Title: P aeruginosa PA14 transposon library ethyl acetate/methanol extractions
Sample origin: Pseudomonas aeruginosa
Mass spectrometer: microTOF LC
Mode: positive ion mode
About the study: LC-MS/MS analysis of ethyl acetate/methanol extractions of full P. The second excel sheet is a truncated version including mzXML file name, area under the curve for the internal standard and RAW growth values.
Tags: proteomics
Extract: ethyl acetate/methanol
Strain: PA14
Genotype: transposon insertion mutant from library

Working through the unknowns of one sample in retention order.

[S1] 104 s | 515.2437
++++ over 50%: 302.1350. +++ 15 to 50%: 303.1280 / 284.1256 [C12H18N3O5+] / 205.0797 / 186.1202 / 169.1018 [C13H13+] / 141.1015 [C7H13N2O+]. ++ 4 to 15%: 476.2131 / 393.1566 / 213.1098.
Call: Likely formula C21H34N6O9 ([M+H]+, ion C21H35N6O9+). This scan alone may not settle the call.
Candidates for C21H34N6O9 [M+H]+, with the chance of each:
  CC(C)C(NC(=O)C(N)CC(N)=O)C(=O)N1CCCC1C(=O)NCC(=O)NC(CCC(=O)O)C(=O)O (in silico) (15%)
  other (85%)

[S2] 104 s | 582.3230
++++ over 50%: 215.1392 [C10H19N2O3+] / 129.1032 [C6H13N2O+]. +++ 15 to 50%: 582.3253 [C26H44N7O8+ precursor] / 368.1957 [C16H26N5O5+] / 351.1642 / 343.2313 / 240.1287 [C6H18N5O5+]. ++ 4 to 15%: 465.2519 / 333.1550 / 195.0814.
Call: Likely formula C26H43N7O8 ([M+H]+, ion C26H44N7O8+). Likely class: Polypeptides. This scan alone may not settle the call.
Candidates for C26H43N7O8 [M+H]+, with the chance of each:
  CC(C)C(NC(=O)C1CCCN1C(=O)C(CCCCN)NC(=O)C(CCC(N)=O)NC(=O)C1CCC(=O)N1)C(=O)O (in silico) (15%)
  other (85%)

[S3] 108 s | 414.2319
++++ over 50%: 244.1297 [C10H18N3O4+] / 213.1215. +++ 15 to 50%: 245.1305. ++ 4 to 15%: 227.1039 / 225.0328 / 147.0763 [C5H11N2O3+] / 143.1175 [C7H15N2O+] / 130.0516 [C5H8NO3+] / 116.0715 [C5H10NO2+] / 86.1020.
Call: Likely formula C18H31N5O6 ([M+H]+, ion C18H32N5O6+). This scan alone may not settle the call.
Candidates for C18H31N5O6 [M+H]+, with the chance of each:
  CCC(C)C(NC(=O)CN)C(=O)N1CCCC1C(=O)NC(CCC(N)=O)C(=O)O (in silico) (10%)
  CC(C)CC(NC(=O)CN)C(=O)N1CCCC1C(=O)NC(CCC(N)=O)C(=O)O (in silico) (9%)
  other (81%)

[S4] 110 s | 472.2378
++++ over 50%: 208.1064 / 183.1122 [C9H15N2O2+] / 181.0955. +++ 15 to 50%: 454.2224 / 355.1623 [C15H23N4O6+] / 344.1764 [C10H26N5O8+] / 229.1173 [C10H17N2O4+] / 209.0960 [C15H13O+] / 199.1088 [C9H15N2O3+] / 180.1100.
Call: Ion formula probably C20H34N5O8+. This scan alone may not settle the call.

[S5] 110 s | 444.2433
++++ over 50%: 244.1307 / 230.1136 [C9H16N3O4+] / 227.1018 [C10H15N2O4+]. +++ 15 to 50%: 245.1287 / 231.1006 [C14H15O3+] / 213.0951 / 197.1272 [C10H17N2O2+] / 173.1287 [C8H17N2O2+] / 169.1358 / 147.0768 [C5H11N2O3+].
Call: Likely formula C19H33N5O7 ([M+H]+, ion C19H34N5O7+). This scan alone may not settle the call.
Candidates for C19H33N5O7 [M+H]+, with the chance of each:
  CC(C)C(NC(=O)C(N)C(C)O)C(=O)N1CCCC1C(=O)NC(CCC(N)=O)C(=O)O (in silico) (6%)
  CCC(C)C(NC(=O)C(N)CO)C(=O)N1CCCC1C(=O)NC(CCC(N)=O)C(=O)O (in silico) (4%)
  other (90%)

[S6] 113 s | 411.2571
++++ over 50%: 244.1294 [C10H18N3O4+] / 213.1212. +++ 15 to 50%: 147.0766 [C5H11N2O3+]. ++ 4 to 15%: 227.1018 [C10H15N2O4+] / 214.1208 / 143.1162 [C7H15N2O+] / 130.0536 / 116.0737 / 72.0827 [C4H10N+] / 70.0624.
Call: Likely formula C20H34N4O5 ([M+H]+, ion C20H35N4O5+).
Candidates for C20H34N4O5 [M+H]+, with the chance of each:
  CC(C)C(N)C(=O)NC(C(=O)N1CCCC1C(=O)N1CCCC1C(=O)O)C(C)C (16%)
  other (84%)

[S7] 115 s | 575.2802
++++ over 50%: 428.2162 / 331.1612 / 245.1288 [C14H17N2O2+] / 217.1325 [C13H17N2O+] / 120.0805 [C8H10N+]. +++ 15 to 50%: 234.1122 [C13H16NO3+] / 226.1170 / 218.1371 / 198.1220 / 195.1108.
Call: Tentatively NC(=O)CCC(NC(=O)C1CCCN1C(=O)C1CCCN1C(=O)C(N)Cc1ccccc1)C(=O)NC(CO)C(=O)O or a related isomer (C27H38N6O8, [M+H]+). This scan alone may not settle the call.
Candidates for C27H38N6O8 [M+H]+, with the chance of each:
  NC(=O)CCC(NC(=O)C1CCCN1C(=O)C1CCCN1C(=O)C(N)Cc1ccccc1)C(=O)NC(CO)C(=O)O (55%)
  other (45%)

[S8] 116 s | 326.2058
++++ over 50%: 213.1231 [C10H17N2O3+]. +++ 15 to 50%: 116.0716 [C5H10NO2+]. ++ 4 to 15%: 229.1486 / 215.1245 / 214.1279 / 206.0316 / 172.0392 [C10H6NO2+] / 98.0574 / 86.0978 [C5H12N+] / 70.0655 [C4H8N+].
Call: Likely formula C16H27N3O4 ([M+H]+, ion C16H28N3O4+).
Candidates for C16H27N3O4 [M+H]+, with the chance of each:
  Ile-Pro-Pro, CCC(C)C(N)C(=O)N1CCCC1C(=O)N1CCCC1C(=O)O (33%)
  Leu-Pro-Pro, CC(C)CC(N)C(=O)N1CCCC1C(=O)N1CCCC1C(=O)O (30%)
  other (37%)

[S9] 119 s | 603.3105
++++ over 50%: 244.1275. +++ 15 to 50%: 197.1255 [C5H17N4O4+] / 147.0746. ++ 4 to 15%: 407.1792 [C20H27N2O7+] / 326.1757 [C20H24NO3+] / 261.1255 / 233.1300 / 217.0860 [C13H13O3+] / 203.1034 / 136.0782.
Call: [M+H]+ of C29H42N6O8; probably CC(C)C(N)C(=O)N1CCCC1C(=O)NC(Cc1ccc(O)cc1)C(=O)N1CCCC1C(=O)NC(CCC(N)=O)C(=O)O or a near isomer. Likely class: Polypeptides. This scan alone may not settle the call.
Candidates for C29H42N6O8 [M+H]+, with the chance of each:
  CC(C)C(N)C(=O)N1CCCC1C(=O)NC(Cc1ccc(O)cc1)C(=O)N1CCCC1C(=O)NC(CCC(N)=O)C(=O)O (71%)
  other (29%)

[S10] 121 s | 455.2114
++++ over 50%: 215.1391 [C10H19N2O3+]. +++ 15 to 50%: 245.1159. ++ 4 to 15%: 246.1125 [C14H16NO3+] / 241.1359 [C15H17N2O+] / 216.1344 [C9H18N3O3+] / 213.0843 / 185.1615 / 128.1016 / 84.0415 / 70.0688.
Call: Likely formula C20H30N4O8 ([M+H]+, ion C20H31N4O8+). This scan alone may not settle the call.
Candidates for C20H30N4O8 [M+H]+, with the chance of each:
  CC(C)C(NC(=O)C1CCCN1C(=O)C(CCC(=O)O)NC(=O)C1CCC(=O)N1)C(=O)O (in silico) (16%)
  other (84%)

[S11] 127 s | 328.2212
++++ over 50%: 229.1554 [C11H21N2O3+ (C5H9NO lost)]. +++ 15 to 50%: 215.1383 [C10H19N2O3+] / 213.1223 [C10H17N2O3+] / 183.1496 [C10H19N2O+]. ++ 4 to 15%: 321.1817 / 230.1548 [C15H20NO+ (CH10N2O3 lost)] / 208.1072 / 180.1080 / 169.1311 / 70.0656 [C4H8N+].
Call: Ion formula probably C16H30N3O4+.
Candidates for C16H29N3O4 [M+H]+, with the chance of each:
  Diprotin B, CC(C)CC(NC(=O)C1CCCN1C(=O)C(N)C(C)C)C(=O)O (21%)
  CCC(C)C(NC(=O)C1CCCN1C(=O)C(N)C(C)C)C(=O)O (15%)
  Ile-Pro-Val, CCC(C)C(N)C(=O)N1CCCC1C(=O)NC(C(=O)O)C(C)C (7%)
  other (57%)

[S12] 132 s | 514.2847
++++ over 50%: 284.1219. +++ 15 to 50%: 415.2177 [C18H31N4O7+ (C5H9NO lost)] / 397.2143 / 243.1305 [C6H19N4O6+] / 197.1279 [C10H17N2O2+] / 187.0714 [C7H11N2O4+] / 169.1358 / 155.0817 [C7H11N2O2+]. ++ 4 to 15%: 285.1321 / 266.1207.
Call: Likely formula C23H39N5O8 ([M+H]+, ion C23H40N5O8+). This scan alone may not settle the call.

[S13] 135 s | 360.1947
++++ over 50%: 229.1534 [C11H21N2O3+]. ++ 4 to 15%: 263.1357 / 230.1540 / 217.1296 / 215.0802 / 183.1435 / 181.0972 [C9H13N2O2+] / 120.0829 [C5H14NS+] / 104.0525 [C4H10NS+] / 70.0633 [C4H8N+].
Call: Likely formula C16H29N3O4S ([M+H]+, ion C16H30N3O4S+).
Candidates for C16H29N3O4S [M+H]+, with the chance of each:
  Met-Pro-Ile, CCC(C)C(NC(=O)C1CCCN1C(=O)C(N)CCSC)C(=O)O (26%)
  Met-Pro-Leu, CSCCC(N)C(=O)N1CCCC1C(=O)NC(CC(C)C)C(=O)O (21%)
  other (53%)

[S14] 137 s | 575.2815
++++ over 50%: 428.2118 / 331.1608 / 217.1313. +++ 15 to 50%: 429.2190 [C20H33N2O8+] / 245.1289 [C14H17N2O2+] / 226.1161 / 120.0809 [C8H10N+]. ++ 4 to 15%: 332.1607 / 216.0939 / 70.0665 [C4H8N+].
Call: [M+H]+ of C27H38N6O8; probably NC(=O)CCC(NC(=O)C1CCCN1C(=O)C1CCCN1C(=O)C(N)Cc1ccccc1)C(=O)NC(CO)C(=O)O or a near isomer. Likely class: Polypeptides.
Candidates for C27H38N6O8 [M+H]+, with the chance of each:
  NC(=O)CCC(NC(=O)C1CCCN1C(=O)C1CCCN1C(=O)C(N)Cc1ccccc1)C(=O)NC(CO)C(=O)O (74%)
  other (26%)

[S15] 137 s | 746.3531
++++ over 50%: 244.1657 [C11H22N3O3+] / 217.1334 [C13H17N2O+]. +++ 15 to 50%: 746.3448 / 683.3477 / 682.3552 / 503.1955 / 488.2877 / 229.1488 [C10H21N4S+] / 226.1572 / 129.0990.
Call: Likely formula C35H51N7O9S ([M+H]+, ion C35H52N7O9S+). This scan alone may not settle the call.
Candidates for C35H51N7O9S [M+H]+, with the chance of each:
  CS(=O)CCC(NC(=O)C1CCC(=O)N1)C(=O)N1CCCC1C(=O)NC(Cc1ccccc1)C(=O)N1CCCC1C(=O)NC(CCCCN)C(=O)O (in silico) (14%)
  other (86%)
